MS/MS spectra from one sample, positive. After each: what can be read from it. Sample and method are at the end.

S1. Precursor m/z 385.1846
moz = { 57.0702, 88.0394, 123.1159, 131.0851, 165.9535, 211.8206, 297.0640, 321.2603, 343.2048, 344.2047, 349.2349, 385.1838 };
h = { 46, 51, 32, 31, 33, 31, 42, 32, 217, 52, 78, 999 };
Low-mass fragments fit 131.0851 C10H11+, 88.0394 C3H6NO2+, 57.0702 C4H9+. No confident formula. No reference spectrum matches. tR 406 s.

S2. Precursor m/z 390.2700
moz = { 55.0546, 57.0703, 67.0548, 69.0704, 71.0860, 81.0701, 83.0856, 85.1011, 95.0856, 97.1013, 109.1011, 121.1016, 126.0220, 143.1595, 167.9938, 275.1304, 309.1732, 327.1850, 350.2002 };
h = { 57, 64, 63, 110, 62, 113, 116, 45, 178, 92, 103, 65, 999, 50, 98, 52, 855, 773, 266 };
Low-mass fragments fit 121.1016 C9H13+, 109.1011 C8H13+, 97.1013 C7H13+, 95.0856 C7H11+, 83.0856 C6H11+, 81.0701 C6H9+, 71.0860 C5H11+, 69.0704 C5H9+, 67.0548 C5H7+, 57.0703 C4H9+, 55.0546 C4H7+. No confident formula. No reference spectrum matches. tR 406 s.

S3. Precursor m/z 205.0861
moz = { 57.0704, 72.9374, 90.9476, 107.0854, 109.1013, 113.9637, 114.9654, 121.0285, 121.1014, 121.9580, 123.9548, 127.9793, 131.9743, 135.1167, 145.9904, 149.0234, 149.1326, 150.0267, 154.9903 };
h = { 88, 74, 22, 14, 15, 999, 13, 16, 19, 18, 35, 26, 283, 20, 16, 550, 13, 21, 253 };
The ion is C12H13O3+. Some main peaks are unassigned, so the spectrum may be mixed. tR 408 s.

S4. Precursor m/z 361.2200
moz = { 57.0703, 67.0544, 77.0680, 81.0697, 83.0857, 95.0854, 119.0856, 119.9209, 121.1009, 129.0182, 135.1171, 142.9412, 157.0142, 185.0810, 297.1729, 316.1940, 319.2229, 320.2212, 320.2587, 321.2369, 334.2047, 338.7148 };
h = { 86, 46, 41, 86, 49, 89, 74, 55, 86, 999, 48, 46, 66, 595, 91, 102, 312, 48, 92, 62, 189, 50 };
Low-mass fragments fit 121.1009 C9H13+, 119.0856 C9H11+, 95.0854 C7H11+, 81.0697 C6H9+, 57.0703 C4H9+. No confident formula. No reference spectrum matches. tR 411 s.

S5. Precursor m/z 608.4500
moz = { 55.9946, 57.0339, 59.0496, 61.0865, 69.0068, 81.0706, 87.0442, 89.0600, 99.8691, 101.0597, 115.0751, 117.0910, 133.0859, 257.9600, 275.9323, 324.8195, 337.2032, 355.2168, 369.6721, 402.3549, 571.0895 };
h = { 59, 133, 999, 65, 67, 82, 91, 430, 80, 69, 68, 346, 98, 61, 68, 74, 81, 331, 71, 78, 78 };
Low-mass fragments fit 133.0859 C6H13O3+, 117.0910 C6H13O2+, 115.0751 C6H11O2+, 101.0597 C5H9O2+, 89.0600 C4H9O2+, 87.0442 C4H7O2+, 81.0706 C6H9+, 59.0496 C3H7O+, 57.0339 C3H5O+. Possible markers: 89.0600 (polyethylene glycol unit). Candidate ion formulas, none certain: C35H62NO7+, score 0.14. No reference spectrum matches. tR 432 s.

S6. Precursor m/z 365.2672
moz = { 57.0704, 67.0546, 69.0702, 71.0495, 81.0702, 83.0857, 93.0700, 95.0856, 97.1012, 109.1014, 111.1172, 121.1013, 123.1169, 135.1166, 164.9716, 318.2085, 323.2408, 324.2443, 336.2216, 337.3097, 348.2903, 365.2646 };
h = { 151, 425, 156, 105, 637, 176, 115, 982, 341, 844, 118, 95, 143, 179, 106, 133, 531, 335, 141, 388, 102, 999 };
Ion formula probably C22H37O4+. A better scan would help confirm this. Estimated probability 0.72. tR 447 s.
Peaks: m/z 57.0704 C4H9+; m/z 67.0546 C5H7+; m/z 69.0702 C5H9+; m/z 71.0495 C4H7O+; m/z 81.0702 C6H9+; m/z 83.0857 C6H11+; m/z 93.0700 C7H9+; m/z 95.0856 C7H11+; m/z 97.1012 C7H13+; m/z 109.1014 C8H13+; m/z 111.1172 C8H15+; m/z 121.1013 C9H13+; m/z 123.1169 C9H15+; m/z 135.1166 C10H15+; m/z 365.2646 precursor

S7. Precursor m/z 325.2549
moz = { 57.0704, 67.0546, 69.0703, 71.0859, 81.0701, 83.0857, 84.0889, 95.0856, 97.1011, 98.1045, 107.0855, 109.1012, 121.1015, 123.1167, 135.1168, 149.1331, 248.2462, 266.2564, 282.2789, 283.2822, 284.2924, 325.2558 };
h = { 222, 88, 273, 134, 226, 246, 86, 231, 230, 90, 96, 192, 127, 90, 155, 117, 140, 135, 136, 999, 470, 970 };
Low-mass fragments fit 149.1331 C11H17+, 135.1168 C10H15+, 123.1167 C9H15+, 121.1015 C9H13+, 109.1012 C8H13+, 107.0855 C8H11+, 97.1011 C7H13+, 95.0856 C7H11+, 83.0857 C6H11+, 81.0701 C6H9+, 71.0859 C5H11+, 69.0703 C5H9+, 67.0546 C5H7+, 57.0704 C4H9+. No confident formula. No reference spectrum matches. tR 473 s.

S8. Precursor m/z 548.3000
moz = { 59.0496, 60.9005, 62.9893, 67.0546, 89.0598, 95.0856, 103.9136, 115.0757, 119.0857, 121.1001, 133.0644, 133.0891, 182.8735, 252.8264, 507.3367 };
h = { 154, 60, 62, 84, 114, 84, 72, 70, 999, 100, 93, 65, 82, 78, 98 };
Candidate ion formulas, none certain: C33H42NO6+, score 0.52. If C33H42NO6+: fragment formulas: 133.0644 C9H9O+, 119.0857 C9H11+, 115.0757 C6H11O2+, 95.0856 C7H11+, 67.0546 C5H7+, 59.0496 C3H7O+. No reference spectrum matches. tR 484 s.

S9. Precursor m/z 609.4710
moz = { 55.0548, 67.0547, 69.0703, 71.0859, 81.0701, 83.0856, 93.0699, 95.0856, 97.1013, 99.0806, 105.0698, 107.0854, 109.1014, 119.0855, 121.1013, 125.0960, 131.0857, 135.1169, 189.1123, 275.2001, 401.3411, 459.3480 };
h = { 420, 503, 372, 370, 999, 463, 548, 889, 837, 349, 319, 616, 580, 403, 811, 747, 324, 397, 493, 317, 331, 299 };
Candidate ion formulas, none certain: C36H65O7+, score 0.90; C34H66NaO7+, score 0.08. Top candidate: [M+H]+ of C36H64O7. If C36H65O7+: main product ions: 401.3411 C27H45O2+, 275.2001 C18H27O2+, 189.1123 C9H17O4+, 135.1169 C10H15+, 131.0857 C10H11+, 125.0960 C8H13O+, 121.1013 C9H13+, 119.0855 C9H11+, 109.1014 C8H13+, 107.0854 C8H11+, 105.0698 C8H9+, 99.0806 C6H11O+, 97.1013 C7H13+, 95.0856 C7H11+, 93.0699 C7H9+, 83.0856 C6H11+, 81.0701 C6H9+, 71.0859 C5H11+, 69.0703 C5H9+, 67.0547 C5H7+, 55.0548 C4H7+. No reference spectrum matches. tR 496 s.

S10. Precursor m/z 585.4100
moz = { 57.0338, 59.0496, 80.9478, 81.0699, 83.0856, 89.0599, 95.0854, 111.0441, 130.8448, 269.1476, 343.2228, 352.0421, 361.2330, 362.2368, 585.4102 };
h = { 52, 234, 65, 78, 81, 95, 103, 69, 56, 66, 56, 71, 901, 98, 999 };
Low-mass fragments fit 111.0441 C6H7O2+, 95.0854 C7H11+, 89.0599 C4H9O2+, 83.0856 C6H11+, 81.0699 C6H9+, 59.0496 C3H7O+, 57.0338 C3H5O+. Candidate ion formulas, none certain: C31H57N2O8+, score 0.43. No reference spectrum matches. tR 498 s.

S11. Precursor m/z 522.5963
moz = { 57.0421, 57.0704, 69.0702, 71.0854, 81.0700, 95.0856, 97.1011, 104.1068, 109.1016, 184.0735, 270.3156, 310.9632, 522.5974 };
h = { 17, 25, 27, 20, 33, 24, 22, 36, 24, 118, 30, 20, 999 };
Low-mass fragments fit 109.1016 C8H13+, 104.1068 C5H14NO+, 97.1011 C7H13+, 95.0856 C7H11+, 81.0700 C6H9+, 71.0854 C5H11+, 69.0702 C5H9+, 57.0704 C4H9+. Possible markers: 104.1068 (choline). No confident formula. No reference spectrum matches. tR 507 s.

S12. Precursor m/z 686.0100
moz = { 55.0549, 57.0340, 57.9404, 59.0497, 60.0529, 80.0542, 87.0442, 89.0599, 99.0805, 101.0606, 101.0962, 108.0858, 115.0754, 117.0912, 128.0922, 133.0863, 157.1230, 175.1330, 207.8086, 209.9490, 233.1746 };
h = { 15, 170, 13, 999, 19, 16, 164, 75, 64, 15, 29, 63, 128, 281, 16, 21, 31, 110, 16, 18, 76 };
Low-mass fragments fit 117.0912 C6H13O2+, 115.0754 C6H11O2+, 99.0805 C6H11O+, 89.0599 C4H9O2+, 87.0442 C4H7O2+, 59.0497 C3H7O+, 57.0340 C3H5O+. No confident formula. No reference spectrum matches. tR 529 s.

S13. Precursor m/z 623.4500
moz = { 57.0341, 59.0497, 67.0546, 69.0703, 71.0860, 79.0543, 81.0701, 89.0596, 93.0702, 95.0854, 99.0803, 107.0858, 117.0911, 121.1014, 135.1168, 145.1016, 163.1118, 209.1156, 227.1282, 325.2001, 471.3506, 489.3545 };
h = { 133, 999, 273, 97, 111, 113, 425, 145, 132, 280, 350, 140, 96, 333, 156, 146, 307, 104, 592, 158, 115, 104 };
Ion formula probably C36H63O8+. Estimated probability 0.65. tR 535 s.
Peaks: m/z 57.0341 C3H5O+; m/z 59.0497 C3H7O+; m/z 67.0546 C5H7+; m/z 69.0703 C5H9+; m/z 71.0860 C5H11+; m/z 79.0543 C6H7+; m/z 81.0701 C6H9+; m/z 93.0702 C7H9+; m/z 95.0854 C7H11+; m/z 99.0803 C6H11O+; m/z 107.0858 C8H11+; m/z 117.0911 C6H13O2+; m/z 121.1014 C9H13+; m/z 135.1168 C10H15+; m/z 145.1016 C11H13+; m/z 163.1118 C11H15O+; m/z 227.1282 C12H19O4+; m/z 325.2001 C18H29O5+

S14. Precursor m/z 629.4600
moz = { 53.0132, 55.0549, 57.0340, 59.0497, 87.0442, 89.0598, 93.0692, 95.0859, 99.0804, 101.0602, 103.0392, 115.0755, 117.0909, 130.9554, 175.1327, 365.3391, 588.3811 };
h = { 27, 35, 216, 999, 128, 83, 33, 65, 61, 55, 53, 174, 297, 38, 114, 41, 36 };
Low-mass fragments fit 117.0909 C6H13O2+, 115.0755 C6H11O2+, 103.0392 C4H7O3+, 101.0602 C5H9O2+, 99.0804 C6H11O+, 95.0859 C7H11+, 89.0598 C4H9O2+, 87.0442 C4H7O2+, 59.0497 C3H7O+, 57.0340 C3H5O+. Candidate ion formulas, none certain: C33H66NaO9+, score 0.46; C35H65O9+, score 0.09. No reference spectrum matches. tR 563 s.

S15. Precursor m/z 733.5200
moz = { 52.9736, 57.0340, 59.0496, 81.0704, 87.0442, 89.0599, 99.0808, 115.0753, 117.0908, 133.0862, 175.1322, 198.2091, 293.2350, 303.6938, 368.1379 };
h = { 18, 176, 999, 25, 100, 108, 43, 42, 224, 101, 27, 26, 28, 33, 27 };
Low-mass fragments fit 133.0862 C6H13O3+, 117.0908 C6H13O2+, 89.0599 C4H9O2+, 87.0442 C4H7O2+, 59.0496 C3H7O+, 57.0340 C3H5O+. Candidate ion formulas, none certain: C38H73N2O11+, score 0.09. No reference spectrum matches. tR 566 s.

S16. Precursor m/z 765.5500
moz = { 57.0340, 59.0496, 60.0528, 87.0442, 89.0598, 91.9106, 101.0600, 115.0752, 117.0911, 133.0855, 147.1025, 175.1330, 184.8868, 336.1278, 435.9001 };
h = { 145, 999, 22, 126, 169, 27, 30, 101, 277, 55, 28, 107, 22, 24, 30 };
Low-mass fragments fit 117.0911 C6H13O2+, 115.0752 C6H11O2+, 89.0598 C4H9O2+, 87.0442 C4H7O2+, 59.0496 C3H7O+, 57.0340 C3H5O+. Possible markers: 89.0598 (polyethylene glycol unit). No confident formula. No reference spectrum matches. tR 575 s.

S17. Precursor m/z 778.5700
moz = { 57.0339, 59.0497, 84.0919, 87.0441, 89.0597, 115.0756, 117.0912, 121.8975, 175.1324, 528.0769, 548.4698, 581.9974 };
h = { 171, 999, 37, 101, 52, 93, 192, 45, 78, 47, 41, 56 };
Low-mass fragments fit 117.0912 C6H13O2+, 115.0756 C6H11O2+, 89.0597 C4H9O2+, 87.0441 C4H7O2+, 59.0497 C3H7O+, 57.0339 C3H5O+. No confident formula. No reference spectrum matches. tR 588 s.

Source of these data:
Sample origin: Mus musculus
MS platform: Q Exactive
Study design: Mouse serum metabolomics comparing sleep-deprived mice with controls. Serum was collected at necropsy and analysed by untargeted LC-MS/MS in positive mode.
Run details: method: C18 reverse phase, positive mode, Q Exactive; treatment: sleep deprivation; extract: methanol-water (4:1); strain: C57BL/6N; material: serum
Study: ONR Primary - plasma
MassIVE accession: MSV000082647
